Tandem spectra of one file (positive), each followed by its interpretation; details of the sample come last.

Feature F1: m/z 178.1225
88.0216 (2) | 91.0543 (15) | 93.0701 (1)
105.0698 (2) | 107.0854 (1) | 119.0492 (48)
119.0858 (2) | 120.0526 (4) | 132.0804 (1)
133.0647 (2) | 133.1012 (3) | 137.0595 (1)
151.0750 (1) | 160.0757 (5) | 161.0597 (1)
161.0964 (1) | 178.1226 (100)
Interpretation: Low-mass fragments fit 133.1012 C10H13+, 91.0543 C7H7+. Commonly read as 91.0543 (benzyl or tropylium), though other structures fit. It comes off at 3.9 min.

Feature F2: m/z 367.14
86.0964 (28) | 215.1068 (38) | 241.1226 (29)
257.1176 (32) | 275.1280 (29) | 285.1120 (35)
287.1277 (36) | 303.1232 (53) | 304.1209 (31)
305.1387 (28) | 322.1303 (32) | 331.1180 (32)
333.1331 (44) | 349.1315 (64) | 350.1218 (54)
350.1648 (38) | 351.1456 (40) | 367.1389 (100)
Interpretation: Likely metal adduct ion. Estimated probability 0.66. It comes off at 3.9 min.

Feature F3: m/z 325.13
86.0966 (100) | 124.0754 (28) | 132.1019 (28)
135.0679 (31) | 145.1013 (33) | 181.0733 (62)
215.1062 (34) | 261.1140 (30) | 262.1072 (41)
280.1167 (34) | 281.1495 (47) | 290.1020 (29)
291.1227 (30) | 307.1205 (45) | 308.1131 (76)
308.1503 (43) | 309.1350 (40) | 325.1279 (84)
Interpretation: Likely calcium adduct ion: CaC13H26O5Na+. This scan alone may not settle the call. Estimated probability 0.69. It comes off at 3.8 min.

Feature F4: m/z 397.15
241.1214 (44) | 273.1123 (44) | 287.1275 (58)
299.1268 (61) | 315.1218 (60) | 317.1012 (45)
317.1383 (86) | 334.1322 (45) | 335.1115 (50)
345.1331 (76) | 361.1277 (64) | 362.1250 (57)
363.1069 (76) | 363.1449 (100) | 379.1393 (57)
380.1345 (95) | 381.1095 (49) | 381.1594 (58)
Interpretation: Likely metal adduct ion. Estimated probability 0.77. It comes off at 3.8 min.

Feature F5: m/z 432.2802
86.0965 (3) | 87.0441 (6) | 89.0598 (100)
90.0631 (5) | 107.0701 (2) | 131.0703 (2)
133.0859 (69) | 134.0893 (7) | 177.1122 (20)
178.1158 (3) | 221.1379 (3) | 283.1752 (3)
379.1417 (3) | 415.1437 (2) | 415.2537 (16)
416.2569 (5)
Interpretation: Low-mass fragments fit 133.0859 C6H13O3+, 89.0598 C4H9O2+, 87.0441 C4H7O2+. Commonly read as 133.0859 (polyethylene glycol unit), 89.0598 (polyethylene glycol unit), though other structures fit. It comes off at 3.9 min.

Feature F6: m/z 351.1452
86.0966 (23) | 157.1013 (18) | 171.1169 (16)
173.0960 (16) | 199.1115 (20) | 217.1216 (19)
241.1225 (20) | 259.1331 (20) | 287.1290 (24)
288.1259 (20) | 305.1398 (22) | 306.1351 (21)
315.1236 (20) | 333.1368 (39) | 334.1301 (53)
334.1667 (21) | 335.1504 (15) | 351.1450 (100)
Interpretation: Likely calcium adduct ion: CaC15H25N3O4+. Estimated probability 0.54. It comes off at 4.0 min.

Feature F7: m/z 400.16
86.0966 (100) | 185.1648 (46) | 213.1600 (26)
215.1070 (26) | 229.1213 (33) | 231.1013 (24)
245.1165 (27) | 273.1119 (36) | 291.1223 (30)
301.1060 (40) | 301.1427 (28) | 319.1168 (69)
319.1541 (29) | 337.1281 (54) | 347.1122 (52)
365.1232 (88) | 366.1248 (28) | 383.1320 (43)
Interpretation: Likely metal adduct ion. Estimated probability 0.53. It comes off at 3.8 min.

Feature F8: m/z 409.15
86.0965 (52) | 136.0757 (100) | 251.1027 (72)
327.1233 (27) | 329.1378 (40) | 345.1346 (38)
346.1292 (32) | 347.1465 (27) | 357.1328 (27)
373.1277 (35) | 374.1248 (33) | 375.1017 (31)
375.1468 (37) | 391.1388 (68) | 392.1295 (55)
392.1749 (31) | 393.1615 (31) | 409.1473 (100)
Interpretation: Low-mass fragments fit 136.0757 C8H10NO+, 86.0965 C5H12N+. Commonly read as 136.0757 (tyrosine immonium), 86.0965 (leucine or isoleucine immonium), though other structures fit. It comes off at 3.9 min.

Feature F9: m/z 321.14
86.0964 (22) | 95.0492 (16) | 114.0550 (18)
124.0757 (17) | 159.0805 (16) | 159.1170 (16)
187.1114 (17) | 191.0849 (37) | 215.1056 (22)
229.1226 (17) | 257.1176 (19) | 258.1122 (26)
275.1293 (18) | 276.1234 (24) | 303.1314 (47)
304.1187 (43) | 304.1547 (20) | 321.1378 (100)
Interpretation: Low-mass fragments fit 114.0550 C5H8NO2+, 95.0492 C6H7O+, 86.0964 C5H12N+. Commonly read as 86.0964 (leucine or isoleucine immonium), though other structures fit. It comes off at 3.8 min.

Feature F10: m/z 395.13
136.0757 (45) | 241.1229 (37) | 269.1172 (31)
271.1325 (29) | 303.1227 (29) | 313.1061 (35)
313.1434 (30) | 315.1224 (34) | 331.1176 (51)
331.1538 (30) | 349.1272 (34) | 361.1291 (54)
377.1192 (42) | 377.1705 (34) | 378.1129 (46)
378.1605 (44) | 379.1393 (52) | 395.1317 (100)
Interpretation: Likely metal adduct ion. Estimated probability 0.71. It comes off at 3.9 min.

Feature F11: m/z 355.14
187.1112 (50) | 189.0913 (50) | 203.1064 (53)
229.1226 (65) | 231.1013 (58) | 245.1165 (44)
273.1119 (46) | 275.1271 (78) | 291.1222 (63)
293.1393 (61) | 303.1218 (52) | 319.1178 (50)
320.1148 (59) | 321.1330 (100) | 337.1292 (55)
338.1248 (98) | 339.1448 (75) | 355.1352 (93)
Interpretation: Likely metal adduct ion. Estimated probability 0.67. It comes off at 3.9 min.

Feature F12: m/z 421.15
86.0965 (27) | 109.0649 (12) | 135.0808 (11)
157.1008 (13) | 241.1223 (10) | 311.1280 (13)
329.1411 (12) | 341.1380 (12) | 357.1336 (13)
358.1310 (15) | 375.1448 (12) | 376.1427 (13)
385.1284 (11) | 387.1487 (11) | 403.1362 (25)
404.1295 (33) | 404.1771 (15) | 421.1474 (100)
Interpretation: Low-mass fragments fit 157.1008 C12H13+, 135.0808 C9H11O+, 109.0649 C7H9O+, 86.0965 C5H12N+. Commonly read as 86.0965 (leucine or isoleucine immonium), though other structures fit. It comes off at 4.0 min.

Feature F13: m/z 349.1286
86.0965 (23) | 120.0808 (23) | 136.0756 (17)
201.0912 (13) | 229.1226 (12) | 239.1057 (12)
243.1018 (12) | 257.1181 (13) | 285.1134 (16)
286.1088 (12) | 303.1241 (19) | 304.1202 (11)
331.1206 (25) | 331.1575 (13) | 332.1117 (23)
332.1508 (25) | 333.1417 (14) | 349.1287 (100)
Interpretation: Low-mass fragments fit 136.0756 C8H10NO+, 120.0808 C8H10N+, 86.0965 C5H12N+. Commonly read as 136.0756 (tyrosine immonium), 120.0808 (phenylalanine immonium), 86.0965 (leucine or isoleucine immonium), though other structures fit. It comes off at 3.9 min.

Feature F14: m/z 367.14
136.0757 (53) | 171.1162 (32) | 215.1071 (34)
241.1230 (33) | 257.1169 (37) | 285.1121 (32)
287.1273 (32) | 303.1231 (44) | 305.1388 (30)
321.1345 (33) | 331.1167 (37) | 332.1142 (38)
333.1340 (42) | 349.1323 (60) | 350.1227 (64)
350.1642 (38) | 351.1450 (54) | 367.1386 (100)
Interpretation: Likely metal adduct ion. Estimated probability 0.66. It comes off at 3.8 min.

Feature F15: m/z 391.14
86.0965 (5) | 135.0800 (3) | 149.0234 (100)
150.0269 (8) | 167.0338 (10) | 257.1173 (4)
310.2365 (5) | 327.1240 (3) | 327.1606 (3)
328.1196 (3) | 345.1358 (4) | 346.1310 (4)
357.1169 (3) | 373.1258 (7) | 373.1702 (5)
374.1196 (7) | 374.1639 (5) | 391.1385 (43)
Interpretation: Low-mass fragments fit 86.0965 C5H12N+. It comes off at 3.9 min.

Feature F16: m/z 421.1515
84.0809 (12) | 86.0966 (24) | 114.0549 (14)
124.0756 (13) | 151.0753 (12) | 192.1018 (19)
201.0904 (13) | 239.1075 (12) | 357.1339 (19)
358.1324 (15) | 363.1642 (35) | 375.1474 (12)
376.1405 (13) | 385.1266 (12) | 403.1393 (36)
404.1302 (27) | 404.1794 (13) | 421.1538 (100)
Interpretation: Low-mass fragments fit 124.0756 C7H10NO+, 114.0549 C5H8NO2+, 86.0966 C5H12N+, 84.0809 C5H10N+. Commonly read as 86.0966 (leucine or isoleucine immonium), 84.0809 (lysine or pipecolate immonium), though other structures fit. It comes off at 3.8 min.

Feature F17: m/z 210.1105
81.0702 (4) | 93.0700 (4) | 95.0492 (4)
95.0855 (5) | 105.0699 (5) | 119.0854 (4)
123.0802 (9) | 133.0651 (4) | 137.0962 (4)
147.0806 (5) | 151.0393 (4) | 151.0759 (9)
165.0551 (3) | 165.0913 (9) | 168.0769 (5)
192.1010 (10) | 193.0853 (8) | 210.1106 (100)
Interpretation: Low-mass fragments fit 168.0769 C7H10N3O2+, 123.0802 C8H11O+, 119.0854 C9H11+, 105.0699 C8H9+, 95.0855 C7H11+, 81.0702 C6H9+. It comes off at 3.9 min.

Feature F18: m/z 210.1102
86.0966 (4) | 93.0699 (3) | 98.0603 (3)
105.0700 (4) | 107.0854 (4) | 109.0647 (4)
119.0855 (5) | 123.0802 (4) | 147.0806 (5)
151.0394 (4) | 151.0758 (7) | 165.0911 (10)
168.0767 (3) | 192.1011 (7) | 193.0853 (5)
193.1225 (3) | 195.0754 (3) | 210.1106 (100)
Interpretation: Low-mass fragments fit 168.0767 C7H10N3O2+, 98.0603 C5H8NO+, 86.0966 C5H12N+. Commonly read as 86.0966 (leucine or isoleucine immonium), though other structures fit. It comes off at 3.9 min.

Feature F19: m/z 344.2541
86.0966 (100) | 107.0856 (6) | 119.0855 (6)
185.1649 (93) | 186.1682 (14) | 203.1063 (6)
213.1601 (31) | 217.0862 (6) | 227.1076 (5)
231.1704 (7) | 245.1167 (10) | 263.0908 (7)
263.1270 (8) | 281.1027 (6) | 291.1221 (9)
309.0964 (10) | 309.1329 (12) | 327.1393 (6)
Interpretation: Low-mass fragments fit 119.0855 C9H11+, 107.0856 C8H11+, 86.0966 C5H12N+. Commonly read as 86.0966 (leucine or isoleucine immonium), though other structures fit. It comes off at 3.9 min.

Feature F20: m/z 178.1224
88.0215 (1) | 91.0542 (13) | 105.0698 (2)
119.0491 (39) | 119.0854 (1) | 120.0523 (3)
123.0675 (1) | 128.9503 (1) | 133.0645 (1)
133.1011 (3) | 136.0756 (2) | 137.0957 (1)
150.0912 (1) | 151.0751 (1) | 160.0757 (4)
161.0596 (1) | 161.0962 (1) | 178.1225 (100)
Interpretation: Low-mass fragments fit 133.1011 C10H13+, 91.0542 C7H7+. Commonly read as 91.0542 (benzyl or tropylium), though other structures fit. It comes off at 3.8 min.

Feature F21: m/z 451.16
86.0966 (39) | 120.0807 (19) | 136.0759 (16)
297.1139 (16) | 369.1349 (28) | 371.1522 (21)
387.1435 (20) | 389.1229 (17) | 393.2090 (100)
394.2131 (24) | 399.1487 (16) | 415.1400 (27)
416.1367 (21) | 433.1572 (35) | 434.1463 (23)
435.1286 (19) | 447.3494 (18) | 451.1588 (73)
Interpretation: Low-mass fragments fit 136.0759 C8H10NO+, 120.0807 C8H10N+, 86.0966 C5H12N+. Commonly read as 136.0759 (tyrosine immonium), 120.0807 (phenylalanine immonium), 86.0966 (leucine or isoleucine immonium), though other structures fit. It comes off at 3.9 min.

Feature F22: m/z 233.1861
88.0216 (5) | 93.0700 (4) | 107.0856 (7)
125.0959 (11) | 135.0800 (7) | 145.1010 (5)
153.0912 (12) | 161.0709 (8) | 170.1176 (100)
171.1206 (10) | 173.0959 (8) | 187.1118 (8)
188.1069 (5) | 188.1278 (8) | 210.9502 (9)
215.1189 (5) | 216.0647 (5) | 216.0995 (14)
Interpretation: Low-mass fragments fit 125.0959 C8H13O+. It comes off at 3.9 min.

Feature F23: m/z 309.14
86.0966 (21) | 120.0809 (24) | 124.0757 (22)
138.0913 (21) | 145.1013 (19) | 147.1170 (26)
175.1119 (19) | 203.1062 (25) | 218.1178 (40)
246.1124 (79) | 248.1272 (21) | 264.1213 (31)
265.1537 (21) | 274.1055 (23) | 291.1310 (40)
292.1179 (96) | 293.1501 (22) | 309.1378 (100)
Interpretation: Likely calcium adduct ion: CaC10H27N3O3S+. Estimated probability 0.59. It comes off at 3.9 min.

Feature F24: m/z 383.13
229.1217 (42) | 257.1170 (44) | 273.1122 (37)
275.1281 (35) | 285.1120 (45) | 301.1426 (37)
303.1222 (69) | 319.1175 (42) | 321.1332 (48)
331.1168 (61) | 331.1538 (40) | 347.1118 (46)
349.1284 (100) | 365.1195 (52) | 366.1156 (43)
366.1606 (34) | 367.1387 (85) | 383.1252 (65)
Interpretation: Likely metal adduct ion. Estimated probability 0.66. It comes off at 4.0 min.

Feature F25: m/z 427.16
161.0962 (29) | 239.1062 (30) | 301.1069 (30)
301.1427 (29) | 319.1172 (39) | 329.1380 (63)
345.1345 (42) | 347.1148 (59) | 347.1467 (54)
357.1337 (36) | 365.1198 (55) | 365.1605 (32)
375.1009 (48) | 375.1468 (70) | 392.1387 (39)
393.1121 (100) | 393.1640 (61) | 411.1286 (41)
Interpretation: Unassigned. It comes off at 4.0 min.

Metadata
Source given for the study: environmental samples
Mass spectrometer: Q Exactive
Preparation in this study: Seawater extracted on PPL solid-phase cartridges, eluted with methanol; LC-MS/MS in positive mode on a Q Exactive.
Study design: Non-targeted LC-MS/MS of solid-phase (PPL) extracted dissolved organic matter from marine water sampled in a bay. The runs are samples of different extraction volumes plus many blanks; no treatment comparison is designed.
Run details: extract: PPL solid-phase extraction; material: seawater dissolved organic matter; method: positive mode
Dataset: Marine DOM Hawaii K-Bay Survey
